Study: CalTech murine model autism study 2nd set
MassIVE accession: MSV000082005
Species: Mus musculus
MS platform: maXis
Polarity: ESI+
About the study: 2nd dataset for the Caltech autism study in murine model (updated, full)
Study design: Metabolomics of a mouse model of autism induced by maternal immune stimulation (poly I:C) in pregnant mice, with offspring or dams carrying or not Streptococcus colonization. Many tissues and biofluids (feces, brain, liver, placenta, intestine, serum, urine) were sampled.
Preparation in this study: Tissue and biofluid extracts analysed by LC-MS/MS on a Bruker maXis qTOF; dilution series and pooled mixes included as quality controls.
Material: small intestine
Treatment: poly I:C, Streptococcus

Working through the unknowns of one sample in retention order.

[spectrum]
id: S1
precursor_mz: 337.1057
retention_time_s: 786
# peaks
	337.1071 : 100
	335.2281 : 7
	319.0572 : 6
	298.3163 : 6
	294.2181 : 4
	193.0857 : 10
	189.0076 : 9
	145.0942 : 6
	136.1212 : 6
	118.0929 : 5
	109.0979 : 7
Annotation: Best ion formula, uncertain: C18H18NaO5+.

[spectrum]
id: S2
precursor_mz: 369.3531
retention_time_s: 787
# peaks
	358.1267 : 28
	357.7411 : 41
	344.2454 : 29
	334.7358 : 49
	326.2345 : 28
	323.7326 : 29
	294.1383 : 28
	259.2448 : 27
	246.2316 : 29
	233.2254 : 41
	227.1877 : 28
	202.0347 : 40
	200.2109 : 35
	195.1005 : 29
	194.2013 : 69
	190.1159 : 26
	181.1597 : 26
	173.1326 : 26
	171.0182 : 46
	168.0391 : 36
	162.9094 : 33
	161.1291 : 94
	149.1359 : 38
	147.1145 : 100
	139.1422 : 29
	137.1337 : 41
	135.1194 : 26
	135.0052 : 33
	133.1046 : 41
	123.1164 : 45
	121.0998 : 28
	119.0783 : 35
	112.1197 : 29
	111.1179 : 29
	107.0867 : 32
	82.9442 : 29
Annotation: Low-mass fragments fit 173.1326 C13H17+, 161.1291 C7H17N2O2+, 137.1337 C10H17+, 123.1164 C9H15+, 111.1179 C8H15+, 107.0867 C8H11+.

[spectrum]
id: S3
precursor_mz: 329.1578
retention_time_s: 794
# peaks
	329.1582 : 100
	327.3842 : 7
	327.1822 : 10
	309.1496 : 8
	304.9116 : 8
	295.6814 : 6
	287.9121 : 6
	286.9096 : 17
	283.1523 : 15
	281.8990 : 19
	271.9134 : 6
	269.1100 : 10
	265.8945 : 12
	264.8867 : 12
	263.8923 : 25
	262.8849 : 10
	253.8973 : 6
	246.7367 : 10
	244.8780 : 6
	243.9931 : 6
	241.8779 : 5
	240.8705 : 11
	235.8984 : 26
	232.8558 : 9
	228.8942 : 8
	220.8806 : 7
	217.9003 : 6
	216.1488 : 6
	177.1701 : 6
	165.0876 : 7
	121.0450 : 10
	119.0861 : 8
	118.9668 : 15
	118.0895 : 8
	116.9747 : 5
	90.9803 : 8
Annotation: Losses from the precursor: CH2O2 to 283.1523. Low-mass fragments fit 119.0861 C9H11+.
